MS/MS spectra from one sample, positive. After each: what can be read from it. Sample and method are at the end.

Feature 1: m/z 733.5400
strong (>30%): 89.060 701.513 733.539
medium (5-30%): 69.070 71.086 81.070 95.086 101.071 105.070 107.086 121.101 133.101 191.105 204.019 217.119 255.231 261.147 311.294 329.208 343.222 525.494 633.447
By mass alone: 133.101 C10H13+, 107.086 C8H11+, 105.070 C8H9+, 101.071 C4H9N2O+, 95.086 C7H11+, 89.060 C4H9O2+, 81.070 C6H9+, 71.086 C5H11+, 69.070 C5H9+. No formula scored well. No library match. Retention time: 8.5 min.

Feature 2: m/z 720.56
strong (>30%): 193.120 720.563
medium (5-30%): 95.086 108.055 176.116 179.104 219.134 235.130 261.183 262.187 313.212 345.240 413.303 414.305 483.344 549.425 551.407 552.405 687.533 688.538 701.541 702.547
By mass alone: 95.086 C7H11+. No formula scored well. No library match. Retention time: 8.6 min.

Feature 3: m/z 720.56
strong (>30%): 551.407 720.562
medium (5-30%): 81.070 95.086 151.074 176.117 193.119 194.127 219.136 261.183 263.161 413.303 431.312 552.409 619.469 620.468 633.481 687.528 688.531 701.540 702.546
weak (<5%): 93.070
By mass alone: 95.086 C7H11+, 93.070 C7H9+, 81.070 C6H9+. No formula scored well. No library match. Retention time: 8.5 min.

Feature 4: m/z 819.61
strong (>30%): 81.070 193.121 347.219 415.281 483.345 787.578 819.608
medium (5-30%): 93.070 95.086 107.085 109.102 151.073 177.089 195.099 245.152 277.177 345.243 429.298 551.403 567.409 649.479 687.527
By mass alone: 109.102 C8H13+, 107.085 C8H11+, 95.086 C7H11+, 93.070 C7H9+, 81.070 C6H9+. No formula scored well. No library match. Retention time: 8.5 min.

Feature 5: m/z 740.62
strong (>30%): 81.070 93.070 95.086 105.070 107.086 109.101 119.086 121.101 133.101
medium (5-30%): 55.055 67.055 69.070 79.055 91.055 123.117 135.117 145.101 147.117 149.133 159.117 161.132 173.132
By mass alone: 173.132 C13H17+, 161.132 C12H17+, 159.117 C12H15+, 149.133 C11H17+, 147.117 C11H15+, 145.101 C11H13+, 135.117 C10H15+, 133.101 C10H13+, 123.117 C9H15+, 119.086 C9H11+, 109.101 C8H13+, 107.086 C8H11+, 105.070 C8H9+, 95.086 C7H11+, 93.070 C7H9+, 91.055 C7H7+, 81.070 C6H9+, 79.055 C6H7+, 69.070 C5H9+, 67.055 C5H7+, 55.055 C4H7+. No formula scored well. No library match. Retention time: 8.6 min.

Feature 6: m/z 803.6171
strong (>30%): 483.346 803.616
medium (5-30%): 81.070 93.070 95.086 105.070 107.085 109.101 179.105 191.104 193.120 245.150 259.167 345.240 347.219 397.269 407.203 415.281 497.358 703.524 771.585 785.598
By mass alone: 109.101 C8H13+, 107.085 C8H11+, 105.070 C8H9+, 95.086 C7H11+, 93.070 C7H9+, 81.070 C6H9+. No formula scored well. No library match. Retention time: 8.5 min.

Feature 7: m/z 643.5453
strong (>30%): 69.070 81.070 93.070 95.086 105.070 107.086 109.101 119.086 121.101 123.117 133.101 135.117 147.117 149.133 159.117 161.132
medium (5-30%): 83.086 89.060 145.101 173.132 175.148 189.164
By mass alone: 173.132 C13H17+, 161.132 C12H17+, 159.117 C12H15+, 149.133 C11H17+, 147.117 C11H15+, 145.101 C11H13+, 135.117 C10H15+, 133.101 C10H13+, 123.117 C9H15+, 119.086 C9H11+, 109.101 C8H13+, 107.086 C8H11+, 105.070 C8H9+, 95.086 C7H11+, 93.070 C7H9+, 89.060 C4H9O2+, 83.086 C6H11+, 81.070 C6H9+, 69.070 C5H9+. No formula scored well. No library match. Retention time: 8.6 min.

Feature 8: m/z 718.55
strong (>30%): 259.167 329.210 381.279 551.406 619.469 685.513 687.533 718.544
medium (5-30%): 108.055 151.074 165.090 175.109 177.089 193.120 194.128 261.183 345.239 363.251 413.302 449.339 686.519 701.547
No formula scored well. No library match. Retention time: 8.6 min.

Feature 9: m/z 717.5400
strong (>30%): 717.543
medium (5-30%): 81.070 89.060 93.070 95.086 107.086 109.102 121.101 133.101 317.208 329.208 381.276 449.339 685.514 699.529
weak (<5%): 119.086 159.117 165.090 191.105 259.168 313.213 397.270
By mass alone: 159.117 C12H15+, 133.101 C10H13+, 119.086 C9H11+, 109.102 C8H13+, 107.086 C8H11+, 95.086 C7H11+, 93.070 C7H9+, 89.060 C4H9O2+, 81.070 C6H9+. No formula scored well. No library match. Retention time: 8.5 min.

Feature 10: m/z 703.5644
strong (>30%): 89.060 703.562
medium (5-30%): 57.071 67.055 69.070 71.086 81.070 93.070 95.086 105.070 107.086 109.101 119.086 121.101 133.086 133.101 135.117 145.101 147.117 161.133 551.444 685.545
By mass alone: 161.133 C12H17+, 147.117 C11H15+, 145.101 C11H13+, 135.117 C10H15+, 133.101 C10H13+, 133.086 C6H13O3+, 119.086 C9H11+, 109.101 C8H13+, 107.086 C8H11+, 105.070 C8H9+, 95.086 C7H11+, 93.070 C7H9+, 89.060 C4H9O2+, 81.070 C6H9+, 71.086 C5H11+, 69.070 C5H9+, 67.055 C5H7+. No formula scored well. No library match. Retention time: 8.5 min.

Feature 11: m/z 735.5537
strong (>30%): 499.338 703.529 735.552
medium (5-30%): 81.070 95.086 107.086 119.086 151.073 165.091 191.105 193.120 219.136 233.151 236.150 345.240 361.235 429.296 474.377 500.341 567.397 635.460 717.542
By mass alone: 119.086 C9H11+, 107.086 C8H11+, 95.086 C7H11+, 81.070 C6H9+. No formula scored well. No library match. Retention time: 8.6 min.

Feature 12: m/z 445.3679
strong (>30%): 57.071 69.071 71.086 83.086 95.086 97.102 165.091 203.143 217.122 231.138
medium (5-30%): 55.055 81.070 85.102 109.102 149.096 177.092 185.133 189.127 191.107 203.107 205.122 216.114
By mass alone: 149.096 C10H13O+, 109.102 C8H13+, 97.102 C7H13+, 95.086 C7H11+, 85.102 C6H13+, 83.086 C6H11+, 81.070 C6H9+, 71.086 C5H11+, 69.071 C5H9+. No formula scored well. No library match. Retention time: 8.5 min.

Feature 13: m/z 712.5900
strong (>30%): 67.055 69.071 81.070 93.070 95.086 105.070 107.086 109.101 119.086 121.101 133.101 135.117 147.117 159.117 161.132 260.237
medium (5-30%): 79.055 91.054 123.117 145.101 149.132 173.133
By mass alone: 173.133 C13H17+, 161.132 C12H17+, 159.117 C12H15+, 147.117 C11H15+, 145.101 C11H13+, 135.117 C10H15+, 133.101 C10H13+, 123.117 C9H15+, 119.086 C9H11+, 109.101 C8H13+, 107.086 C8H11+, 105.070 C8H9+, 95.086 C7H11+, 93.070 C7H9+, 91.054 C7H7+, 81.070 C6H9+, 79.055 C6H7+, 69.071 C5H9+, 67.055 C5H7+. No formula scored well. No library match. Retention time: 8.6 min.

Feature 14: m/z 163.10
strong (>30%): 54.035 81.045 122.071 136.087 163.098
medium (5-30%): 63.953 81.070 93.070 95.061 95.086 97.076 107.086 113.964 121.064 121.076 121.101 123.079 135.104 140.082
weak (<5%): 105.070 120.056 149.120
By mass alone: 122.071 C6H8N3+, 121.076 C7H9N2+, 107.086 C8H11+, 95.086 C7H11+, 95.061 C5H7N2+, 93.070 C7H9+, 81.045 C4H5N2+. No formula scored well. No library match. Retention time: 8.5 min.

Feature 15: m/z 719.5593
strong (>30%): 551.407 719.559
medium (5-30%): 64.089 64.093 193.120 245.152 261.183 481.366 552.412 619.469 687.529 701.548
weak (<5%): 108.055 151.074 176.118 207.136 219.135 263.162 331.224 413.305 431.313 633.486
No formula scored well. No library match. Retention time: 8.5 min.

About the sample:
Source: Euphorbiaceae
Instrument: Q-Exactive Plus
Preparation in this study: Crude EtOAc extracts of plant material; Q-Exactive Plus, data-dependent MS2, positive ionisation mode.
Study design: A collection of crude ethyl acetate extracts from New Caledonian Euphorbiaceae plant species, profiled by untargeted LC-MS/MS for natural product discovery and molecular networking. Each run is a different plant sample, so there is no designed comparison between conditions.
Method: Q-Exactive Plus, ddMS2, positive mode
Material: plant crude extract
Setting: New Caledonia
Extract: ethyl acetate
Study: New Caledonian Euphorbiaceae part1
Tags: euphorbiaceae, new-caledonia
